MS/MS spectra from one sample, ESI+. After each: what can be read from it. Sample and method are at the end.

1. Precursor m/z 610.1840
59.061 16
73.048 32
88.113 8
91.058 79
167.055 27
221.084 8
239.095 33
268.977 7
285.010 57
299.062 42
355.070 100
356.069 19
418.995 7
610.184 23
Reads as siloxane background ion. Estimated probability 0.95. Retention time: 711 s.

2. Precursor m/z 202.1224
173.084 2
174.091 39 C11H12NO+ loss of C2H4
175.095 3
202.123 100 C13H16NO+ precursor
Tentatively 6-ethoxy-2,4-dimethylquinoline, CCOc1ccc2nc(C)cc(C)c2c1 (C13H15NO, [M+H]+). Class: Quinolines and derivatives. Estimated probability 0.67. Retention time: 714 s.
Possible structures for C13H15NO [M+H]+ (probability): 6-ethoxy-2,4-dimethylquinoline, CCOc1ccc2nc(C)cc(C)c2c1, p=0.67 | not listed, p=0.33

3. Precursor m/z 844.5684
60.082 5 C3H10N+
86.097 29 C5H12N+
125.000 13
184.074 100
185.078 4
844.556 14
Tentative composition C43H84NNaO11P+. This ion alone may not settle the call. Estimated probability 0.56. Retention time: 715 s.

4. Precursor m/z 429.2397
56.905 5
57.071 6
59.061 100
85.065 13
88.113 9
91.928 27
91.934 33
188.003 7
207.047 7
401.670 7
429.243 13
Tentative composition C24H38KO4+. This scan alone may not settle the call. Much of the strong signal is not assigned to this ion. Retention time: 716 s.

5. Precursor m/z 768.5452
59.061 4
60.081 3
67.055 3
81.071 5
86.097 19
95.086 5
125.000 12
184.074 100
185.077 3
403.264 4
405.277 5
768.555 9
Low-mass fragments fit 95.086 C7H11+, 86.097 C5H12N+, 81.071 C6H9+. No confident formula. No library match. Retention time: 717 s.

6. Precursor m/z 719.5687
60.082 3
86.097 17 C5H12N+
125.000 8 C2H6O4P+
184.074 100
198.089 8 C6H17NO4P+
719.568 13 C39H80N2O7P+ precursor
Likely formula C39H79N2O7P ([M+H]+, ion C39H80N2O7P+). Estimated probability 0.86. Retention time: 718 s.

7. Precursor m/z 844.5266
60.082 5 C3H10N+
71.074 3
86.097 39 C5H12N+
125.000 11
162.956 7 C2H5KO4P+
184.074 100
185.077 4
785.455 7 C43H71KO8P+ loss of C3H9N
Likely the lipid PC 38:6 (C46H80NO8P, [M+K]+). This ion alone may not settle the call. Estimated probability 0.78. Retention time: 719 s.

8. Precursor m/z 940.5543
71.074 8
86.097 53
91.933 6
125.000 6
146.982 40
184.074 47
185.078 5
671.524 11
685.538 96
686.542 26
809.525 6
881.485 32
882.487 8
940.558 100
Precursor loses C3H9N to 881.485. Low-mass fragments fit 86.097 C5H12N+. No confident formula. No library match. Retention time: 720 s.

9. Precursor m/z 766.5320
59.061 7
67.055 11 C5H7+
71.086 4
81.070 12 C6H9+
86.097 51 C5H12N+
91.930 16
95.086 7 C7H11+
104.107 9 C5H14NO+
125.000 13
146.982 55 C2H5NaO4P+
184.074 100
583.471 11
707.461 8 C38H69NaO8P+ loss of C3H9N
766.539 52 C41H78NNaO8P+ precursor
Tentative composition C41H78NNaO8P+. Class: Glycerophospholipids. Estimated probability 0.77. Retention time: 721 s.

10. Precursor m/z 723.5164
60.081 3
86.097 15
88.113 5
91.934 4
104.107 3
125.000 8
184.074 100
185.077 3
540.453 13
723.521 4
Low-mass fragments fit 88.113 C5H14N+, 86.097 C5H12N+. No confident formula. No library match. Retention time: 722 s.

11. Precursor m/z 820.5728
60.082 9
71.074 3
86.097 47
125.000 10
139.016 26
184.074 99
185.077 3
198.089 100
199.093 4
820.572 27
Low-mass fragments fit 86.097 C5H12N+, 60.082 C3H10N+. No confident formula. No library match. Retention time: 725 s.

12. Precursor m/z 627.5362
57.071 31 C4H9+
67.055 31 C5H7+
69.071 17 C5H9+
71.086 37 C5H11+
79.055 21 C6H7+
81.071 35 C6H9+
85.102 17 C6H13+
91.055 40 C7H7+
93.070 22 C7H9+
95.086 41 C7H11+
105.070 23 C8H9+
119.086 20 C9H11+
341.305 52 C21H41O3+
627.535 100 C41H71O4+ precursor
Tentative composition C41H71O4+. Estimated probability 0.51. Retention time: 727 s.

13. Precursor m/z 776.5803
60.082 4
86.097 19 C5H12N+
125.000 10 C2H6O4P+
184.074 100
185.077 3
776.580 11 C42H83NO9P+ precursor
Likely formula C42H82NO9P ([M+H]+, ion C42H83NO9P+). Class: Glycerophospholipids. Estimated probability 0.85. Retention time: 731 s.

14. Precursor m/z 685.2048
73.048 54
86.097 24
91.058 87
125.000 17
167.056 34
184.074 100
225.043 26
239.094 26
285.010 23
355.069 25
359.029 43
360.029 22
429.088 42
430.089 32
Reads as siloxane background ion. Estimated probability 0.95. Retention time: 731 s.

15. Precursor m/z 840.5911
60.082 4 C3H10N+
81.071 3
86.097 27 C5H12N+
95.086 4
125.000 9 C2H6O4P+
139.016 11 C3H8O4P+
184.074 100
185.077 4
198.089 44 C6H17NO4P+
405.278 3
475.197 3
782.570 9
840.590 8 C50H83NO7P+ precursor
Tentative composition C50H83NO7P+. This ion alone may not settle the call. Estimated probability 0.78. Retention time: 732 s.

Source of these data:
Species: Homo sapiens
MS platform: Q-Exactive
Preparation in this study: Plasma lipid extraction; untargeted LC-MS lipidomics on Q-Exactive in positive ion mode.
Clinical group: early-stage lung cancer
Material: plasma
Method: positive mode LC-MS, Q-Exactive
Dataset: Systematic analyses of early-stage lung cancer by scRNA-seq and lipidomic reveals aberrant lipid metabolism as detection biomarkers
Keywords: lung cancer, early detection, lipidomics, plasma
